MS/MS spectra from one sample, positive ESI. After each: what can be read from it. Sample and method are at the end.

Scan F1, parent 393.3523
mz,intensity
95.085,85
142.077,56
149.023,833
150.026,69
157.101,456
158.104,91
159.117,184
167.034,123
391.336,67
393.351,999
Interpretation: Ion formula probably C29H45+. This scan alone may not settle the call. tR 1024 s.

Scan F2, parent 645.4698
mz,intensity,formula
81.070,61,C6H9+
83.086,45,C6H11+
95.086,111,C7H11+
109.102,68,C8H13+
121.101,62,C9H13+
129.055,171,C6H9O3+
503.446,999,C33H59O3+
504.450,374,
505.453,71,
645.469,147,C37H66NaO7+ precursor
Interpretation: Ion formula probably C37H66NaO7+. tR 1060 s.

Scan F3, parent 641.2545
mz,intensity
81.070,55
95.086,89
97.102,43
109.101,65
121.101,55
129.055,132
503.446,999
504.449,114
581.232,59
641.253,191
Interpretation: Fragments with one fitting formula: 129.055 C6H9O3+, 121.101 C9H13+, 109.101 C8H13+, 95.086 C7H11+, 81.070 C6H9+. tR 1067 s.

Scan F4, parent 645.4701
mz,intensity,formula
81.071,90,C6H9+
83.086,67,C6H11+
95.086,146,C7H11+
109.102,86,C8H13+
121.102,73,C9H13+
129.055,217,C6H9O3+
503.447,999,C33H59O3+
504.450,358,
505.454,67,
645.469,136,C37H66NaO7+ precursor
Interpretation: Ion formula probably C37H66NaO7+. tR 1058 s.

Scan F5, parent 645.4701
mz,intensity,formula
81.070,69,C6H9+
95.086,100,C7H11+
109.101,79,C8H13+
129.054,174,C6H9O3+
133.101,77,C10H13+
472.450,64,
503.445,999,C33H59O3+
504.450,359,
505.455,64,
645.469,144,C37H66NaO7+ precursor
Interpretation: Ion formula probably C37H66NaO7+. tR 1031 s.

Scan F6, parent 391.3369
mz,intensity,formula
81.070,270,C6H9+
83.086,169,C6H11+
95.086,160,C7H11+
157.101,788,C12H13+
159.117,181,C12H15+
183.116,206,C14H15+
197.132,190,C15H17+
211.148,196,C16H19+
225.163,148,C17H21+
391.335,999,C29H43+ precursor
Interpretation: Ion formula probably C29H43+. This ion alone may not settle the call. tR 1015 s.

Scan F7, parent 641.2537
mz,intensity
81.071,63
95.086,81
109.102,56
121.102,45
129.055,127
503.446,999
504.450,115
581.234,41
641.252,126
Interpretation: Fragments with one fitting formula: 129.055 C6H9O3+, 109.102 C8H13+. tR 1070 s.

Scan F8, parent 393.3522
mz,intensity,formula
81.070,45,C6H9+
95.086,85,C7H11+
109.101,37,C8H13+
149.023,160,
157.101,481,C12H13+
158.104,60,
159.116,172,C12H15+
211.147,38,C16H19+
391.336,34,
393.351,999,C29H45+ precursor
Interpretation: Ion formula probably C29H45+. This scan alone may not settle the call. tR 1026 s.

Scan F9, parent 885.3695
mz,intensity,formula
91.055,190,C7H7+
119.086,999,C9H11+
120.089,113,
184.073,77,
377.055,94,C14H19O8P2+
571.164,68,C29H33O8P2+
649.212,104,
689.243,137,
767.290,71,
885.367,503,C53H59O8P2+ precursor
Interpretation: [M+H]+ of C53H58O8P2; best candidate, uncertain: CC(C)(c1ccccc1)c1ccc(OP2(=O)OCC3(CO2)COP(=O)(Oc2ccc(C(C)(C)c4ccccc4)cc2C(C)(C)c2ccccc2)OC3)c(C(C)(C)c2ccccc2)c1. This scan alone may not settle the call. tR 1017 s.
Candidates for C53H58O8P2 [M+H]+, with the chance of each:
52% CC(C)(c1ccccc1)c1ccc(OP2(=O)OCC3(CO2)COP(=O)(Oc2ccc(C(C)(C)c4ccccc4)cc2C(C)(C)c2ccccc2)OC3)c(C(C)(C)c2ccccc2)c1
48% none of these

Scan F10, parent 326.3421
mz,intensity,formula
88.076,32,C4H10NO+
102.092,35,C5H12NO+
256.264,209,C16H34NO+ (C5H10 lost)
257.267,51,
326.342,999,C21H44NO+ precursor
Interpretation: Likely formula C21H43NO ([M+H]+, ion C21H44NO+). Likely class: Fatty Acyls. tR 983 s.
Candidates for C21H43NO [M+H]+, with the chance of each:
16% amylamine-C16:0, CCCCCCCCCCCCCCCC(=O)NCCCCC
10% N-(3-methylbutyl)hexadecanamide, CCCCCCCCCCCCCCCC(=O)NCCC(C)C
6% CCCCCCCCCCCCCCCC(=O)NCC(C)CC (in silico)
68% none of these

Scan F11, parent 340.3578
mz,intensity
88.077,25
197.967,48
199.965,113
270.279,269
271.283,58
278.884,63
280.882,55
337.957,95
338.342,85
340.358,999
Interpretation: Likely formula C22H45NO ([M+H]+, ion C22H46NO+). tR 1006 s.

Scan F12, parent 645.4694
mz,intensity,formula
81.070,94,C6H9+
95.086,118,C7H11+
109.101,73,C8H13+
121.102,70,C9H13+
129.055,155,C6H9O3+
133.102,60,C10H13+
503.446,999,C33H59O3+
504.449,349,
505.452,82,
645.469,134,C37H66NaO7+ precursor
Interpretation: Ion formula probably C37H66NaO7+. tR 1038 s.

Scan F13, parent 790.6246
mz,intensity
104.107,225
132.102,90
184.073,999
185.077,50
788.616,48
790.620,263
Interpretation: Fragments with one fitting formula: 132.102 C6H14NO2+, 104.107 C5H14NO+. Possible markers: 104.107 (choline). tR 1066 s.

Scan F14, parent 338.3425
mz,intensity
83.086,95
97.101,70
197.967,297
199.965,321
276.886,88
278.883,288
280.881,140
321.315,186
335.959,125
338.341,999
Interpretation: Composition C22H44NO+; not identified further. tR 1046 s.

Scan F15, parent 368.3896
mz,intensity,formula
88.076,47,C4H10NO+
102.091,30,C5H12NO+
298.310,266,C19H40NO+ (C5H10 lost)
299.313,62,
366.324,28,
368.388,999,C24H50NO+ precursor
Interpretation: Likely formula C24H49NO ([M+H]+, ion C24H50NO+). tR 1072 s.
Candidates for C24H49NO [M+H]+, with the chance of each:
13% amylamine-C19:0, CCCCCCCCCCCCCCCCCCC(=O)NCCCCC
4% CCCCCCCCCCCCCCCCCCC(=O)NCCC(C)C (in silico)
3% CCCCCCCCCCCCCCCCCCC(=O)NCC(C)CC (in silico)
80% none of these

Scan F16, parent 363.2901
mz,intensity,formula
81.071,39,C6H9+
95.086,44,C7H11+
109.065,102,C7H9O+
123.080,233,C8H11O+
179.143,773,C12H19O+
180.146,92,
363.288,999,C23H39O3+ precursor
Interpretation: [M+H]+ of C23H38O3; a weak lead is methyl 11-(3,4-dimethyl-5-pentylfuran-2-yl)undec-10-enoate, CCCCCc1oc(C=CCCCCCCCCC(=O)OC)c(C)c1C or something close to it. tR 997 s.
Candidates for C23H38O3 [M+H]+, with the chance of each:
45% methyl 11-(3,4-dimethyl-5-pentylfuran-2-yl)undec-10-enoate, CCCCCc1oc(C=CCCCCCCCCC(=O)OC)c(C)c1C
55% none of these

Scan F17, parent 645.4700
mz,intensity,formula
81.070,85,C6H9+
95.086,113,C7H11+
109.101,67,C8H13+
121.101,55,C9H13+
129.055,160,C6H9O3+
133.101,62,C10H13+
503.446,999,C33H59O3+
504.449,311,
505.453,74,
645.468,156,C37H66NaO7+ precursor
Interpretation: Ion formula probably C37H66NaO7+. tR 1040 s.

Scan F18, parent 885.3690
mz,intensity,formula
91.054,156,C7H7+
119.085,999,C9H11+
120.089,96,
377.054,102,C14H19O8P2+
571.165,65,
649.211,105,C35H39O8P2+
689.242,144,C38H43O8P2+
767.288,81,C44H49O8P2+
807.320,66,C47H53O8P2+ (C6H6 lost)
885.366,655,C53H59O8P2+ precursor
Interpretation: [M+H]+ of C53H58O8P2; best candidate, uncertain: CC(C)(c1ccccc1)c1ccc(OP2(=O)OCC3(CO2)COP(=O)(Oc2ccc(C(C)(C)c4ccccc4)cc2C(C)(C)c2ccccc2)OC3)c(C(C)(C)c2ccccc2)c1. This scan alone may not settle the call. tR 1014 s.
Candidates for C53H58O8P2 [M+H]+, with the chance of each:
52% CC(C)(c1ccccc1)c1ccc(OP2(=O)OCC3(CO2)COP(=O)(Oc2ccc(C(C)(C)c4ccccc4)cc2C(C)(C)c2ccccc2)OC3)c(C(C)(C)c2ccccc2)c1
48% none of these

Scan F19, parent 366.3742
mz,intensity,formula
88.076,84,C4H10NO+
102.091,65,C5H12NO+
284.295,770,C18H38NO+ (C6H10 lost)
285.298,153,
366.374,999,C24H48NO+ precursor
Interpretation: Likely N-cyclohexyloctadecanamide, CCCCCCCCCCCCCCCCCC(=O)NC1CCCCC1 or a close isomer (C24H47NO, [M+H]+). Likely class: Fatty Acyls. tR 1060 s.
Candidates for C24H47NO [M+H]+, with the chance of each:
78% N-cyclohexyloctadecanamide, CCCCCCCCCCCCCCCCCC(=O)NC1CCCCC1
22% none of these

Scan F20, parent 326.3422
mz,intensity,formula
88.076,71,C4H10NO+
256.263,249,C16H34NO+ (C5H10 lost)
257.264,52,
324.325,52,
326.341,999,C21H44NO+ precursor
Interpretation: Likely amylamine-C16:0, CCCCCCCCCCCCCCCC(=O)NCCCCC or a close isomer (C21H43NO, [M+H]+). tR 985 s.
Candidates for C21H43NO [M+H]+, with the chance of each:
37% amylamine-C16:0, CCCCCCCCCCCCCCCC(=O)NCCCCC
63% none of these

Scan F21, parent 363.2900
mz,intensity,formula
95.086,30,C7H11+
109.065,79,C7H9O+
123.081,150,C8H11O+
179.143,633,C12H19O+
180.146,83,
363.289,999,C23H39O3+ precursor
Interpretation: [M+H]+ of C23H38O3; a weak lead is methyl 11-(3,4-dimethyl-5-pentylfuran-2-yl)undec-10-enoate, CCCCCc1oc(C=CCCCCCCCCC(=O)OC)c(C)c1C or something close to it. tR 996 s.
Candidates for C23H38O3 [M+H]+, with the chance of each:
45% methyl 11-(3,4-dimethyl-5-pentylfuran-2-yl)undec-10-enoate, CCCCCc1oc(C=CCCCCCCCCC(=O)OC)c(C)c1C
55% none of these

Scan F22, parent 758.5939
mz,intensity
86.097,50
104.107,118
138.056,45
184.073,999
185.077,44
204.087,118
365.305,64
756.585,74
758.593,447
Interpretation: Ion formula probably C43H83NO7P+. What was isolated is the M+2 isotope of that ion. tR 1069 s.

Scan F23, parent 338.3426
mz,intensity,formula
88.076,108,C4H10NO+
102.092,75,C5H12NO+
197.967,154,
199.966,141,
256.264,800,C16H34NO+ (C6H10 lost)
257.267,119,
278.884,133,
280.881,64,
335.960,56,
338.342,999,C22H44NO+ precursor
Interpretation: Composition C22H44NO+; not identified further. This scan alone may not settle the call. tR 991 s.
Candidates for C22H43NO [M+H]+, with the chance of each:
9% N-cyclohexylhexadecanamide, CCCCCCCCCCCCCCCC(=O)NC1CCCCC1
91% none of these

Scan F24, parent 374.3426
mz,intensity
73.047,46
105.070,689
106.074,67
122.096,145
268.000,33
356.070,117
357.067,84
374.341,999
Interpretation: Tentative formulas, best first: C25H44NO+ (score 0.53, explains 48%). If right, neutral C25H43NO, [M+H]+. Under C25H44NO+: assigned ions: 122.096 C8H12N+, 105.070 C8H9+. tR 995 s.

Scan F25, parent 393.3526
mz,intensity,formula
95.086,96,C7H11+
142.077,37,
149.023,77,
157.101,440,C12H13+
158.105,55,
159.117,160,C12H15+
171.116,48,C13H15+
197.132,31,C15H17+
391.336,52,
393.351,999,C29H45+ precursor
Interpretation: Ion formula probably C29H45+. This ion alone may not settle the call. tR 1027 s.

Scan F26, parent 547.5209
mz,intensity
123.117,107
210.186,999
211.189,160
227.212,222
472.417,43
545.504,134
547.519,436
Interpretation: Tentative formulas, best first: C35H67N2O2+ (score 0.60, explains 78%). Under C35H67N2O2+: peaks explained: 227.212 C13H27N2O+, 210.186 C13H24NO+, 123.117 C9H15+. tR 1045 s.

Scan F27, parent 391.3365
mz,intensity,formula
81.071,35,C6H9+
95.086,58,C7H11+
109.102,37,C8H13+
142.078,38,
155.085,37,C12H11+
157.101,425,C12H13+
158.104,59,
159.117,132,C12H15+
389.320,45,
391.336,999,C29H43+ precursor
Interpretation: Ion formula probably C29H43+. This ion alone may not settle the call. tR 975 s.

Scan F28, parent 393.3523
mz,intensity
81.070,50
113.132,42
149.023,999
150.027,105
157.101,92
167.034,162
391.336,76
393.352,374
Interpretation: Ion formula probably C29H45+. This scan alone may not settle the call. Some main peaks are unassigned, so the spectrum may be mixed. tR 1018 s.

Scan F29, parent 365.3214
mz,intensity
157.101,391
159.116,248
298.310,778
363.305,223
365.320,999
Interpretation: Ion formula probably C27H41+. This scan alone may not settle the call. tR 1072 s.

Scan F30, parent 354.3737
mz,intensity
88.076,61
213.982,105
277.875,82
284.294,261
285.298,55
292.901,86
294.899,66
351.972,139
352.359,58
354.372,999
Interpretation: Likely formula C23H47NO ([M+H]+, ion C23H48NO+). tR 1053 s.

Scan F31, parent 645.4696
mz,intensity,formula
81.070,62,C6H9+
83.085,59,C6H11+
95.085,128,C7H11+
109.101,71,C8H13+
121.101,57,C9H13+
129.054,148,C6H9O3+
503.445,999,C33H59O3+
504.449,312,
505.451,73,
645.467,143,C37H66NaO7+ precursor
Interpretation: Ion formula probably C37H66NaO7+. tR 1033 s.

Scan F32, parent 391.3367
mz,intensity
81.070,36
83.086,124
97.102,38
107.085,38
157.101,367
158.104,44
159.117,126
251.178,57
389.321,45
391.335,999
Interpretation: Fragments with one fitting formula: 159.117 C12H15+, 157.101 C12H13+, 107.085 C8H11+, 97.102 C7H13+, 81.070 C6H9+. tR 1011 s.

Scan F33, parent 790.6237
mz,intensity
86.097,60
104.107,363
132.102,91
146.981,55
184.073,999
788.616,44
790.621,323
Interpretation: Fragments with one fitting formula: 132.102 C6H14NO2+, 104.107 C5H14NO+, 86.097 C5H12N+. Possible markers: 104.107 (choline). tR 1068 s.

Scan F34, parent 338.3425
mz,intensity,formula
83.086,92,C6H11+
95.086,65,C7H11+
197.968,217,
199.966,250,
278.884,223,
280.883,80,
303.305,76,C22H39+ (H2O + NH3 lost)
321.316,163,C22H41O+ (NH3 lost)
335.960,79,
338.342,999,C22H44NO+ precursor
Interpretation: Composition C22H44NO+; not identified further. tR 1044 s.

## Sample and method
Species: Verongula (sponge)
Sample: material: frozen sponge tissue; method: C18 reversed phase, positive ESI, Bruker ImpactII Qq-TOF; extract: dichloromethane-methanol (1:1)
Data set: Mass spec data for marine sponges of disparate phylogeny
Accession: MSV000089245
